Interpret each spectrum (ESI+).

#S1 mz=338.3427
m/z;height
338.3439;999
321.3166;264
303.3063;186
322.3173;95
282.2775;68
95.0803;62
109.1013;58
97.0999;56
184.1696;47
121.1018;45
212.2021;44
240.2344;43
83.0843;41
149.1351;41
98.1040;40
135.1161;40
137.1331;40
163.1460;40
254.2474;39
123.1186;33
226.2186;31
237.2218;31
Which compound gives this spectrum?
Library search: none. No formula scored well. Precursor loses NH3 to 321.3166, H2O + NH3 to 303.3063. Fragments with one fitting formula: 135.1161 C10H15+, 109.1013 C8H13+, 97.0999 C7H13+, 83.0843 C6H11+. Elutes at 471 s.

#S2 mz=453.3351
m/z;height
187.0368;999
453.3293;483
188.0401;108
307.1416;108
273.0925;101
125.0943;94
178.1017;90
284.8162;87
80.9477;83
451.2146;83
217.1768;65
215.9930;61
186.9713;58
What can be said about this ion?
Best ion formula, uncertain: C30H45O3+. This scan alone may not settle the call. Some main peaks are unassigned, so the spectrum may be mixed. Elutes at 530 s.

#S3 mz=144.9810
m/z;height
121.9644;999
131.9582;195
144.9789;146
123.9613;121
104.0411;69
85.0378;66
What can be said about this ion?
Likely inorganic or metal-containing ion. (p = 0.80). Elutes at 493 s.

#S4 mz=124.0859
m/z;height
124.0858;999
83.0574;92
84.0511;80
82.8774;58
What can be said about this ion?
The ion is C6H10N3+. This scan alone may not settle the call. Elutes at 485 s.

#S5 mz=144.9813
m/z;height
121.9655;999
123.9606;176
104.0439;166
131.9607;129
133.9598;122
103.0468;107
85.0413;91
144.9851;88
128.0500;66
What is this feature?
Best ion formula, uncertain: C2H7ClO3P+. This scan alone may not settle the call. Some main peaks are unassigned, so the spectrum may be mixed. Elutes at 525 s.

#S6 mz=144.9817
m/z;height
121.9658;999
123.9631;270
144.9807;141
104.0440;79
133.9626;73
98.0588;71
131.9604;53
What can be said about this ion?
Likely inorganic or metal-containing ion. (p = 0.80). Elutes at 529 s.

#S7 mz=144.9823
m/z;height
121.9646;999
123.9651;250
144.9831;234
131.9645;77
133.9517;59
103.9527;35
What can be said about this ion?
Likely inorganic or metal-containing ion. (p = 0.80). Elutes at 538 s.

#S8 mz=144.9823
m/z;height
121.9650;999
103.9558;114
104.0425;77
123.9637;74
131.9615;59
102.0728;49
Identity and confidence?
Likely inorganic or metal-containing ion. (p = 0.80). Elutes at 533 s.

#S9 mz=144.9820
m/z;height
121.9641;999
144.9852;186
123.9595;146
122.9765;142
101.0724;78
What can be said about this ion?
Likely inorganic or metal-containing ion. (p = 0.80). Elutes at 520 s.

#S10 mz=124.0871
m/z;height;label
124.0873;999;precursor
83.0596;38;C4H7N2+ (loss of C2H3N)
84.0447;28;
Identity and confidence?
The ion is C6H10N3+. This scan alone may not settle the call. (p = 0.97). Elutes at 548 s.

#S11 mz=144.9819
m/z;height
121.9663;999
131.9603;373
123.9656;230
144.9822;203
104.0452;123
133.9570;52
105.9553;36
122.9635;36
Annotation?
Likely inorganic or metal-containing ion. (p = 0.80). Elutes at 543 s.

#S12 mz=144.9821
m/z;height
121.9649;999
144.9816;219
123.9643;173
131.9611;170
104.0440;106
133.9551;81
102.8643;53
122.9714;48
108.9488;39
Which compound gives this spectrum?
Likely inorganic or metal-containing ion. (p = 0.80). Elutes at 537 s.

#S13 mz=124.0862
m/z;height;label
124.0852;999;precursor
83.0593;112;C4H7N2+ (loss of C2H3N)
84.0440;112;
Which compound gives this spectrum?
The ion is C6H10N3+. This scan alone may not settle the call. (p = 0.98). Elutes at 481 s.

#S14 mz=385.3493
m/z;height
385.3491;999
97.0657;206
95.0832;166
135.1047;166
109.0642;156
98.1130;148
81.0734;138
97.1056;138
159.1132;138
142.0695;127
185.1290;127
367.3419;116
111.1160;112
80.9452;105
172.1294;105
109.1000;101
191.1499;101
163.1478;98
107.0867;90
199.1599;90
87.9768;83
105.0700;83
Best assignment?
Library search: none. No formula scored well. Fragments with one fitting formula: 163.1478 C12H19+, 111.1160 C8H15+, 109.1000 C8H13+, 105.0700 C8H9+. Elutes at 540 s.

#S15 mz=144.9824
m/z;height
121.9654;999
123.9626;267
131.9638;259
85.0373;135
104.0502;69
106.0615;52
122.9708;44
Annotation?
Best ion formula, uncertain: C2H7ClO3P+. This scan alone may not settle the call. Some main peaks are unassigned, so the spectrum may be mixed. Elutes at 536 s.

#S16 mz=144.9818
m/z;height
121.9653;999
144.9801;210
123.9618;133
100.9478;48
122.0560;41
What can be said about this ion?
Best ion formula, uncertain: C2H7ClO3P+. Some main peaks are unassigned, so the spectrum may be mixed. Elutes at 538 s.

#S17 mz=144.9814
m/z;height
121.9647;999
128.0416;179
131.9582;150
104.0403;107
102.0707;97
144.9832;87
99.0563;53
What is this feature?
Best ion formula, uncertain: C2H7ClO3P+. This scan alone may not settle the call. Some main peaks are unassigned, so the spectrum may be mixed. Elutes at 524 s.

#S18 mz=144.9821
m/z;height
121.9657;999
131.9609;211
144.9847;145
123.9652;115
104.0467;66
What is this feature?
Likely inorganic or metal-containing ion. (p = 0.80). Elutes at 527 s.

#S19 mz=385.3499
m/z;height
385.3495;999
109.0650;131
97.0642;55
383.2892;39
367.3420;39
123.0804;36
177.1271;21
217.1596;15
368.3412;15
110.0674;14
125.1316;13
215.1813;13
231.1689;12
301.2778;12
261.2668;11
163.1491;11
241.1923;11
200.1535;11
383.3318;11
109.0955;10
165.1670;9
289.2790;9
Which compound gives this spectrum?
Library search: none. Ranked ion formulas (unconfirmed): C24H49OS+ (44% of fragment height). Fragments with one fitting formula: 125.1316 C9H17+, 123.0804 C8H11O+, 109.0650 C7H9O+. Elutes at 541 s.

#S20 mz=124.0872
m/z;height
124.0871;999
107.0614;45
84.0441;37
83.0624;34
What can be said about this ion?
Best ion formula, uncertain: C6H10N3+. This scan alone may not settle the call. Elutes at 547 s.

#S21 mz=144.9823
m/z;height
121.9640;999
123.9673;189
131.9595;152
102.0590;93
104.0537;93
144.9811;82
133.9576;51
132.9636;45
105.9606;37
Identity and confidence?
Likely inorganic or metal-containing ion. (p = 0.80). Elutes at 532 s.

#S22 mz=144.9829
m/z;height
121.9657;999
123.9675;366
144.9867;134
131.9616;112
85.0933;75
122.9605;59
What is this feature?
Best ion formula, uncertain: C5H2N2NaS+. This scan alone may not settle the call. Some main peaks are unassigned, so the spectrum may be mixed. Elutes at 533 s.

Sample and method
Species: Homo sapiens
MS platform: maXis
Clinical group: healthy
Extract: methanol-water (1:1)
Material: feces
Method: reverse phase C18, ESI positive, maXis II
Project: twin study
Accession: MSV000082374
